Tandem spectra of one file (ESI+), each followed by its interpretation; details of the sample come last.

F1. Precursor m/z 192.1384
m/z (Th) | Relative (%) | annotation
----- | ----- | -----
72.045 | 15 | C3H6NO+
91.055 | 3 | 
100.076 | 22 | C5H10NO+ (*C(=O)N(CC)CC)
109.903 | 3 | 
119.049 | 100 | C8H7O+ (*C(=O)c1cccc(C)c1)
168.939 | 6 | 
192.138 | 95 | C12H18NO+ (precursor)
ID: [M+H]+ of C12H17NO, probably DEET, CCN(CC)C(=O)c1cccc(C)c1. Confidence 0.80. Elutes at 6.6 min.
Candidates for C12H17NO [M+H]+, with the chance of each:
DEET, CCN(CC)C(=O)c1cccc(C)c1, p=80%
N,N-diethyl-4-methylbenzamide, CCN(CC)C(=O)c1ccc(C)cc1, p=7%
other, p=13%

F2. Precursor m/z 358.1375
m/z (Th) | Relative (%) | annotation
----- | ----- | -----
57.071 | 1 | C4H9+
74.097 | 7 | 
109.101 | 1 | C8H13+
172.122 | 1 | 
213.048 | 1 | C12H9N2S+
217.939 | 4 | 
224.040 | 2 | 
237.047 | 1 | 
251.063 | 1 | 
255.094 | 2 | 
298.146 | 1 | 
303.325 | 1 | 
315.083 | 10 | C19H13N3S+•
316.090 | 9 | C19H14N3S+ (C3H6 lost)
328.092 | 1 | C20H14N3S+ (C2H6 lost)
340.199 | 1 | 
358.137 | 100 | C22H20N3S+ (precursor)
ID: Likely formula C22H19N3S ([M+H]+, ion C22H20N3S+). Confidence 0.78. Elutes at 6.5 min.
Candidates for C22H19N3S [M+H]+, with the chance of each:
N-phenyl-6-propyl-[1,3]thiazolo[4,5-c]carbazol-2-amine, CCCn1c2ccccc2c2c3sc(Nc4ccccc4)nc3ccc21, p=10%
other, p=90%

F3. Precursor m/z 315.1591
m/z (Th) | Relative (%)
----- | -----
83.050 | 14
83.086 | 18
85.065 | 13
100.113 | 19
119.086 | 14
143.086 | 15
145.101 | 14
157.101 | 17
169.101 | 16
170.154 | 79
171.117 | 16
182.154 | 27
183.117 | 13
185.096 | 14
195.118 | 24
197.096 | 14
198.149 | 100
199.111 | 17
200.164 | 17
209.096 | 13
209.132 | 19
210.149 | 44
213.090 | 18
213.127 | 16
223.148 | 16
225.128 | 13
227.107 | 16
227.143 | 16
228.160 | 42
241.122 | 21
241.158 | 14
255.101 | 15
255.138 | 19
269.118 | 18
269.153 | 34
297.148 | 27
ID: Ion formula probably C19H23O4+. Elutes at 5.4 min.

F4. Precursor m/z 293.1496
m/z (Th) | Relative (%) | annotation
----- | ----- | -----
69.034 | 7 | C4H5O+
105.034 | 100 | C7H5O+
105.070 | 2 | 
107.086 | 3 | 
114.092 | 3 | 
119.086 | 4 | 
123.044 | 5 | C7H7O2+
126.092 | 9 | C7H12NO+
135.080 | 2 | 
145.101 | 3 | 
159.081 | 2 | 
159.117 | 4 | 
173.097 | 3 | 
173.133 | 3 | 
187.112 | 5 | C13H15O+
191.070 | 51 | C11H11O3+
201.128 | 2 | 
205.123 | 2 | 
213.140 | 6 | C14H17N2+ (CH4O4 lost)
215.107 | 2 | 
219.139 | 2 | 
229.122 | 3 | 
233.118 | 3 | 
247.132 | 3 | 
275.130 | 3 | 
ID: Ion formula probably C15H21N2O4+. This ion alone may not settle the call. Confidence 0.54. Elutes at 5.6 min.

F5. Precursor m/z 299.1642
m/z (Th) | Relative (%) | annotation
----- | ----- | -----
67.055 | 7 | C5H7+
93.070 | 8 | C7H9+
95.086 | 10 | C7H11+
107.086 | 8 | C8H11+
109.102 | 8 | C8H13+
119.086 | 10 | C9H11+
121.101 | 9 | C9H13+
131.085 | 9 | C10H11+
133.101 | 12 | C10H13+
143.086 | 18 | C11H11+
155.085 | 8 | 
157.101 | 18 | C12H13+
161.097 | 6 | C11H13O+
169.101 | 10 | C13H13+
171.117 | 18 | C13H15+
175.076 | 7 | C11H11O2+
177.091 | 7 | C11H13O2+
183.117 | 21 | C14H15+
193.101 | 8 | C15H13+
195.117 | 6 | C15H15+
197.097 | 7 | C14H13O+
197.132 | 19 | 
207.116 | 6 | 
209.135 | 8 | 
211.111 | 22 | 
211.148 | 14 | C16H19+ (C3H4O3 lost)
225.127 | 16 | 
225.164 | 16 | C17H21+ (C2H2O3 lost)
239.107 | 15 | C16H15O2+ (C3H8O lost)
239.143 | 14 | C17H19O+ (C2H4O2 lost)
253.123 | 15 | C17H17O2+ (C2H6O lost)
253.158 | 18 | 
271.169 | 17 | 
281.121 | 13 | 
281.154 | 21 | C19H21O2+ (H2O lost)
299.164 | 100 | C19H23O3+ (precursor)
ID: Composition C19H23O3+; not identified further. Confidence 1.00. Elutes at 7.2 min.

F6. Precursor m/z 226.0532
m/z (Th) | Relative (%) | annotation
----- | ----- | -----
53.039 | 26 | C4H5+
77.039 | 7 | C6H5+
81.034 | 4 | 
81.071 | 3 | 
95.050 | 58 | C6H7O+
95.086 | 2 | 
105.045 | 36 | 
141.001 | 100 | C6H5O2S+ (C4H7NO lost)
208.138 | 2 | 
226.053 | 29 | C10H12NO3S+ (precursor)
ID: Ion formula probably C10H12NO3S+. Confidence 0.80. Elutes at 5.9 min.

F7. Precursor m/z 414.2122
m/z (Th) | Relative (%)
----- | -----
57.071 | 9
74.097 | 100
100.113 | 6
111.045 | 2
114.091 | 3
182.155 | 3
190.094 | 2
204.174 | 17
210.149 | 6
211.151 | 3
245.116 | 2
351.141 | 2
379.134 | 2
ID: Small ions: 100.113 C6H14N+, 74.097 C4H12N+. Elutes at 5.3 min.

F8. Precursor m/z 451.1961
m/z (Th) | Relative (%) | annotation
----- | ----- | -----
57.070 | 11 | C4H9+
74.097 | 100 | 
75.100 | 19 | 
81.070 | 12 | C6H9+
83.050 | 15 | C5H7O+
95.050 | 12 | C6H7O+
99.044 | 9 | C5H7O2+
105.070 | 11 | C8H9+
107.086 | 13 | C8H11+
109.065 | 14 | C7H9O+
119.086 | 13 | C9H11+
123.080 | 12 | C8H11O+
125.060 | 9 | C7H9O2+
133.064 | 12 | C9H9O+
133.101 | 14 | C10H13+
135.080 | 15 | C9H11O+
143.085 | 12 | 
145.101 | 13 | C11H13+
147.080 | 10 | C10H11O+
149.097 | 10 | C10H13O+
151.075 | 11 | C9H11O2+
157.101 | 13 | C12H13+
159.116 | 12 | 
161.096 | 10 | C11H13O+
163.075 | 11 | C10H11O2+
187.112 | 10 | C13H15O+
199.112 | 12 | C14H15O+
203.107 | 12 | C13H15O2+
211.111 | 16 | C15H15O+
213.091 | 9 | C14H13O2+
218.838 | 22 | 
225.128 | 15 | C16H17O+
239.142 | 10 | 
241.122 | 12 | C16H17O2+
267.138 | 13 | C18H19O2+
369.169 | 13 | 
ID: Ion formula probably C23H31O9+. This ion alone may not settle the call. Confidence 0.69. Elutes at 5.5 min.

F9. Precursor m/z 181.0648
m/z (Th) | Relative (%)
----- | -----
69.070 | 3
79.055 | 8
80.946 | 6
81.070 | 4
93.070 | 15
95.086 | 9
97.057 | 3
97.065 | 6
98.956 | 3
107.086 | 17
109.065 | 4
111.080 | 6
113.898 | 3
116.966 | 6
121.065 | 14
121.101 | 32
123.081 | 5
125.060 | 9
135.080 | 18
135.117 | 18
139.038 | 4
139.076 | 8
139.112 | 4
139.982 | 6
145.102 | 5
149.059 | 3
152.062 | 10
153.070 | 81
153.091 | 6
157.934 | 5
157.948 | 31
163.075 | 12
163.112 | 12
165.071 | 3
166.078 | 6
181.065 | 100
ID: Ion formula probably C13H9O+. Elutes at 6.1 min.

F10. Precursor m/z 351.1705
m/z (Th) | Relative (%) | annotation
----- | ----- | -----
58.066 | 8 | C3H8N+
74.097 | 4 | C4H12N+
107.086 | 3 | 
109.065 | 3 | 
119.086 | 3 | 
121.065 | 2 | 
121.102 | 2 | 
123.081 | 3 | 
131.086 | 2 | 
135.081 | 3 | 
145.102 | 2 | 
149.096 | 2 | 
157.102 | 3 | 
159.081 | 2 | 
159.117 | 3 | 
161.096 | 2 | 
171.117 | 2 | 
173.097 | 2 | 
173.133 | 3 | 
175.112 | 2 | 
177.092 | 2 | 
181.065 | 100 | C13H9O+
185.096 | 3 | 
187.113 | 2 | 
201.128 | 2 | 
203.107 | 2 | 
213.128 | 2 | 
217.123 | 3 | 
218.775 | 3 | 
238.123 | 19 | C16H16NO+
245.118 | 3 | 
266.117 | 13 | 
273.149 | 2 | 
287.129 | 2 | 
287.165 | 3 | 
333.171 | 3 | 
ID: Ion formula probably C21H23N2O3+. Confidence 0.80. Elutes at 6.1 min.

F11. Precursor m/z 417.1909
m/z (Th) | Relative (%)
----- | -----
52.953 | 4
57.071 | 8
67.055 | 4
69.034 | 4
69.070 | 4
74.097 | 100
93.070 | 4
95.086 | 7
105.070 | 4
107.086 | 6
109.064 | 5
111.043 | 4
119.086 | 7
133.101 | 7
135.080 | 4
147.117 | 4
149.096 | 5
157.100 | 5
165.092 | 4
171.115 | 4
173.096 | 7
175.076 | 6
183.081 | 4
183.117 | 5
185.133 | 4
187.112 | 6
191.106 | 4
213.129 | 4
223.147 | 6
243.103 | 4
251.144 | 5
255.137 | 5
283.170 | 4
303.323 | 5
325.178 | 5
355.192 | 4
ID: Ion formula probably C23H29O7+. Some main peaks are unassigned, so the spectrum may be mixed. Elutes at 6.8 min.

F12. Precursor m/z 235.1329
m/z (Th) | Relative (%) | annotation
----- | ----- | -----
57.071 | 7 | C4H9+
81.070 | 7 | C6H9+
91.055 | 7 | C7H7+
93.070 | 8 | C7H9+
95.086 | 5 | C7H11+
105.070 | 10 | C8H9+
107.086 | 6 | C8H11+
109.102 | 4 | C8H13+
113.024 | 6 | C5H5O3+
117.070 | 5 | C9H9+
119.086 | 16 | C9H11+
121.101 | 4 | C9H13+
129.070 | 7 | C10H9+
131.086 | 20 | C10H11+
133.065 | 5 | C9H9O+
133.102 | 10 | C10H13+
135.080 | 6 | C9H11O+
143.086 | 14 | C11H11+ (C3H8O3 lost)
145.101 | 21 | C11H13+ (C3H6O3 lost)
147.080 | 9 | C10H11O+ (C4H8O2 lost)
147.117 | 15 | C11H15+ (C3H4O3 lost)
151.076 | 5 | C9H11O2+ (C5H8O lost)
161.060 | 4 | C10H9O2+ (C4H10O lost)
161.096 | 9 | C11H13O+ (C3H6O2 lost)
161.132 | 10 | C12H17+ (C2H2O3 lost)
171.117 | 63 | C13H15+ (CH2O2 + H2O lost)
173.132 | 17 | C13H17+ (CH2O3 lost)
175.075 | 11 | C11H11O2+ (C3H8O lost)
175.112 | 16 | C12H15O+ (C2H4O2 lost)
179.107 | 4 | C11H15O2+ (C3H4O lost)
189.091 | 9 | C12H13O2+ (C2H6O lost)
189.127 | 22 | C13H17O+ (CH2O2 lost)
199.112 | 13 | C14H15O+ (2 H2O lost)
217.086 | 7 | 
217.122 | 18 | C14H17O2+ (H2O lost)
235.133 | 100 | C14H19O3+ (precursor)
ID: Likely formula C14H18O3 ([M+H]+, ion C14H19O3+). Confidence 0.86. Elutes at 6.0 min.

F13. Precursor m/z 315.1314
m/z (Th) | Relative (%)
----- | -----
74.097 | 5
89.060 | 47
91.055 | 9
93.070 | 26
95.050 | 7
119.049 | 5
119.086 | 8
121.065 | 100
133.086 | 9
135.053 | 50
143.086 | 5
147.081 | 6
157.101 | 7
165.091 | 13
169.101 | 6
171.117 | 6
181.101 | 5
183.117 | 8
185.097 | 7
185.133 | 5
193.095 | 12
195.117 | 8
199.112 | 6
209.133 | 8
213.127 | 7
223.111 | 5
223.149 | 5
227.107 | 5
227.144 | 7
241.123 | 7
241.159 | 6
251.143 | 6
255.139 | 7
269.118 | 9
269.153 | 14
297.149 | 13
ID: Small ions: 157.101 C12H13+, 143.086 C11H11+, 133.086 C6H13O3+, 121.065 C8H9O+, 119.086 C9H11+, 119.049 C8H7O+, 95.050 C6H7O+, 93.070 C7H9+, 91.055 C7H7+, 89.060 C4H9O2+, 74.097 C4H12N+. Often a marker: 89.060 (polyethylene glycol unit); isomers are possible. Elutes at 5.6 min.

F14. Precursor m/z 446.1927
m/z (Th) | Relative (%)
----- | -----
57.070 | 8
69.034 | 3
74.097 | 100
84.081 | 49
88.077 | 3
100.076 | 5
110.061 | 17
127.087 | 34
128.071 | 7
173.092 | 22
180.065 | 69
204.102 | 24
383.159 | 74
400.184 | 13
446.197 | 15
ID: Small ions: 173.092 C7H13N2O3+, 128.071 C6H10NO2+, 127.087 C6H11N2O+, 110.061 C6H8NO+, 84.081 C5H10N+, 74.097 C4H12N+, 57.070 C4H9+. Often a marker: 84.081 (lysine or pipecolate immonium); isomers are possible. Elutes at 6.5 min.

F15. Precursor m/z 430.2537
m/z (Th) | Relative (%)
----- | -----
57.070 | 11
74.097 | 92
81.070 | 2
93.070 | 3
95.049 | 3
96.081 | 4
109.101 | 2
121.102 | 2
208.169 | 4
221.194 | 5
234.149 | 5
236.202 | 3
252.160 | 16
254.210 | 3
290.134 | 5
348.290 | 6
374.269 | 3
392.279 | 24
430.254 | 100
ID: Small ions: 74.097 C4H12N+, 57.070 C4H9+. Elutes at 5.3 min.

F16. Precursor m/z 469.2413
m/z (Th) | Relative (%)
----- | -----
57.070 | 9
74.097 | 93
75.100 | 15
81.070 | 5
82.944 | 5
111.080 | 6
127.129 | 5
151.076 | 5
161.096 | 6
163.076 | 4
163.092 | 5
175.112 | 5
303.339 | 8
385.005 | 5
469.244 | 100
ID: Ion formula probably C22H38NaO9+. This ion alone may not settle the call. Some main peaks are unassigned, so the spectrum may be mixed. Elutes at 6.1 min.

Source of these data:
Source given for the study: environmental samples
Mass spectrometer: Q Exactive HF
Preparation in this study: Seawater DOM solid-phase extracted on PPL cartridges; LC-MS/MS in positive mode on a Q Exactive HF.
This injection: setting: incubation experiment E1; material: seawater dissolved organic matter; method: LC-MS/MS positive mode, Q Exactive HF; extract: PPL solid-phase extraction
Project: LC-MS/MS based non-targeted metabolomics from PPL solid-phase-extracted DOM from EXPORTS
